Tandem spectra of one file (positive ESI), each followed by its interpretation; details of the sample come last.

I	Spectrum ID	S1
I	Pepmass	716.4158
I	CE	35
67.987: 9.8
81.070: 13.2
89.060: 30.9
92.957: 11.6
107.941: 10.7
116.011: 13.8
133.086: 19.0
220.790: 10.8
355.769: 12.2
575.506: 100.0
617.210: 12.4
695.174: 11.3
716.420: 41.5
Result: Unassigned. The spectrum may be mixed. Observed at 2.3 min.

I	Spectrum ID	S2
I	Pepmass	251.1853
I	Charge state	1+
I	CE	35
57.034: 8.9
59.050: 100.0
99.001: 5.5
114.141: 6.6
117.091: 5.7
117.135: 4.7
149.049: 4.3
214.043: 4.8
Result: Tentatively Tetrapropylene glycol, CC(O)COC(C)COC(C)COC(C)CO or a related isomer (C12H26O5, [M+H]+). Likely class: Organooxygen compounds. Estimated probability 0.51. Observed at 2.4 min.
Assigned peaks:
  117.091 C6H13O2+
  59.050 C3H7O+
  57.034 C3H5O+
Possible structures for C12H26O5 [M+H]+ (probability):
  38% Tetrapropylene glycol, CC(O)COC(C)COC(C)COC(C)CO
  7% CC(O)COCC(C)OC(C)COCC(C)O
  6% 1-[2-[2-(2-hydroxypropoxy)propoxy]propoxy]propan-2-ol, CC(O)COCC(C)OCC(C)OCC(C)O
  4% 3-[3-[3-(3-hydroxypropoxy)propoxy]propoxy]propan-1-ol, OCCCOCCCOCCCOCCCO
  45% none of these

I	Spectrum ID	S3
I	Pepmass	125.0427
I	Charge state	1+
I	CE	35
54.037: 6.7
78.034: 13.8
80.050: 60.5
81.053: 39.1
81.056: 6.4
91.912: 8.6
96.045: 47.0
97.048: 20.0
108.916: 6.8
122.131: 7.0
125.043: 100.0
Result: Likely nicotinic acid, O=C(O)c1cccnc1 (C6H5NO2, [M+H]+). Likely class: Pyridines and derivatives. The selected precursor is its M+1 isotope peak. Estimated probability 0.70. Observed at 2.4 min.

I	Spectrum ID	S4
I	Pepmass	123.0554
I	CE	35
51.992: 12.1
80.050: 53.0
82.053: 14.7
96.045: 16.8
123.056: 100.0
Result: Tentatively Isonicotinamide, NC(=O)c1ccncc1 or a related isomer (C6H6N2O, [M+H]+). Estimated probability 0.53. The spectrum may be mixed. Observed at 2.4 min.
Assigned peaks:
  123.056 precursor
  96.045 C5H6NO+
  80.050 C5H6N+
Possible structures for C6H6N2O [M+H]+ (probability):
  30% Nicotinamide, NC(=O)c1cccnc1
  30% Isonicotinamide, NC(=O)c1ccncc1
  40% none of these

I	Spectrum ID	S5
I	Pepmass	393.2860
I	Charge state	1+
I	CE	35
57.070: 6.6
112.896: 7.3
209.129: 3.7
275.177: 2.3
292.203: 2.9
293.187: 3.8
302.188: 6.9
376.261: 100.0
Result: Tentatively CC(C)(C)C(=O)Nc1cc(NC(=O)C(C)(C)C)cc(NC(=O)C(C)(C)C)c1 or a related isomer (C21H33N3O3, [M+NH4]+). Likely class: Benzene and substituted derivatives. Estimated probability 0.51. Observed at 2.4 min.
Assigned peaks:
  376.261 C21H34N3O3+
  57.070 C4H9+
Possible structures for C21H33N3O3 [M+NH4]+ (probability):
  36% CC(C)(C)C(=O)Nc1cc(NC(=O)C(C)(C)C)cc(NC(=O)C(C)(C)C)c1
  64% none of these

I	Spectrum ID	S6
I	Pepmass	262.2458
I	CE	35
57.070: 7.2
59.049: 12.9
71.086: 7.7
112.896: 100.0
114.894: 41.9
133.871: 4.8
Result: Ion formula C15H33O3+; adduct and structure open. The selected precursor is its M+1 isotope peak. The spectrum may be mixed. Observed at 2.4 min.

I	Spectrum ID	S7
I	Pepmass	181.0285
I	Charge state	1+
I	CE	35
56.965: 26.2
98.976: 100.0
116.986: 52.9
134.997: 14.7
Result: Reads as inorganic or metal-containing ion. Estimated probability 0.80. Observed at 2.3 min.

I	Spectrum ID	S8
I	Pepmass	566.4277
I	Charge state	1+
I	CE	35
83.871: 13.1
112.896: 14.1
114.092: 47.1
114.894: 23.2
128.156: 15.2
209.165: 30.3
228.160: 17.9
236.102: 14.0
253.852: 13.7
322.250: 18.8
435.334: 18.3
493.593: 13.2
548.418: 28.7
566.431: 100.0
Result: [M+H]+ of C30H55N5O5; best candidate, uncertain: O=C1CCCCCNC(=O)CCCCCNC(=O)CCCCCNC(=O)CCCCCNC(=O)CCCCCN1. This scan alone may not settle the call. Estimated probability 0.53. Observed at 2.4 min.
Assigned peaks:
  566.431 precursor
  548.418 C30H54N5O4+
  435.334 C24H43N4O3+
  322.250 C18H32N3O2+
  228.160 C12H22NO3+
  209.165 C12H21N2O+
  114.092 C6H12NO+
Possible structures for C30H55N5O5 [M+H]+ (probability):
  53% O=C1CCCCCNC(=O)CCCCCNC(=O)CCCCCNC(=O)CCCCCNC(=O)CCCCCN1
  47% none of these

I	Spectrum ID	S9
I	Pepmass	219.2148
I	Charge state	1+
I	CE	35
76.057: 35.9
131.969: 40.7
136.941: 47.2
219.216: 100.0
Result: Ion formula C12H28NO2+; adduct and structure open. The selected precursor is its M+1 isotope peak. Observed at 2.4 min.

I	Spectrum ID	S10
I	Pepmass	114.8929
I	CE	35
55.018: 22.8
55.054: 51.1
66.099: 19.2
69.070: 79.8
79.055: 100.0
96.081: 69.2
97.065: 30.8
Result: No confident match or formula. Observed at 2.4 min.

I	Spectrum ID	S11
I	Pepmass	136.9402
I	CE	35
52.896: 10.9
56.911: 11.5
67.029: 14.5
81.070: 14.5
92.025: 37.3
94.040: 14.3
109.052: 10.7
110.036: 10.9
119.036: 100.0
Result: No confident match or formula. Observed at 2.4 min.

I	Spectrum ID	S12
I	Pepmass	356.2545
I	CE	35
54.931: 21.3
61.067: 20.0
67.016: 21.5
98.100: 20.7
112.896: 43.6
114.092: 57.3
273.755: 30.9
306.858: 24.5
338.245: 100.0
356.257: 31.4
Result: Ion formula probably C18H34N3O4+. Estimated probability 0.68. Observed at 2.4 min.
Assigned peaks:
  356.257 precursor
  338.245 C18H32N3O3+
  114.092 C6H12NO+
Possible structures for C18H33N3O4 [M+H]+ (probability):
  11% CC(C)NC(=O)CC1CC2OC(CNC3CCN(C)CC3)C(O)C2O1
  89% none of these

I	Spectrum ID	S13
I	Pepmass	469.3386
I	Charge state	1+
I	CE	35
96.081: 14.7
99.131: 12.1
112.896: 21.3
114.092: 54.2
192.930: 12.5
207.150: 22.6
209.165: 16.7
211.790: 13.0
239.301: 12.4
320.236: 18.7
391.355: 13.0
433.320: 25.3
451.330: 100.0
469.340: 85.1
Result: Ion formula probably C24H45N4O5+. Estimated probability 0.73. Observed at 2.4 min.
Assigned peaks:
  469.340 precursor
  451.330 C24H43N4O4+
  433.320 C24H41N4O3+
  320.236 C18H30N3O2+
  209.165 C12H21N2O+
  207.150 C12H19N2O+
  114.092 C6H12NO+
  96.081 C6H10N+

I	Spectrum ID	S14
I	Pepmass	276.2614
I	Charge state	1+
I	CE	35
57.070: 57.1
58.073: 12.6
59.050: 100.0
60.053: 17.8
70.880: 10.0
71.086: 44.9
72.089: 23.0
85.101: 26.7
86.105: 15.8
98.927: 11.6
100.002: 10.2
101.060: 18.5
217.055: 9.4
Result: Ion C16H35O3+, likely [M+H]+ of C16H34O3; structure open. The selected precursor is its M+1 isotope peak. Estimated probability 0.90. Observed at 2.3 min.

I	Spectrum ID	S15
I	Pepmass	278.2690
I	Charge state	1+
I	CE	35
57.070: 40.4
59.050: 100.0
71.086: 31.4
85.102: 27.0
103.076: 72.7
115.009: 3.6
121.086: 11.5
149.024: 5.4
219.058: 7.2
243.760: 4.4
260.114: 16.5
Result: Tentatively 1-[2-(2-methoxyethoxy)ethoxy]decane, CCCCCCCCCCOCCOCCOC or a related isomer (C15H32O3, [M+NH4]+). Likely class: Organooxygen compounds. Estimated probability 0.52. Observed at 2.4 min.
Assigned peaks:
  121.086 C5H13O3+
  103.076 C5H11O2+
  85.102 C6H13+
  71.086 C5H11+
  59.050 C3H7O+
  57.070 C4H9+
Possible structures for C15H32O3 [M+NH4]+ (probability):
  52% 1-[2-(2-methoxyethoxy)ethoxy]decane, CCCCCCCCCCOCCOCCOC
  4% 2-(1-decoxypropan-2-yloxy)ethanol, CCCCCCCCCCOCC(C)OCCO
  44% none of these

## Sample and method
Sample origin: Vibrio cholerae
Acquired on: Thermo Fusion Orbitrap
Strain: N16961 background
Material: bacterial cells
Method: hilic pos
Sample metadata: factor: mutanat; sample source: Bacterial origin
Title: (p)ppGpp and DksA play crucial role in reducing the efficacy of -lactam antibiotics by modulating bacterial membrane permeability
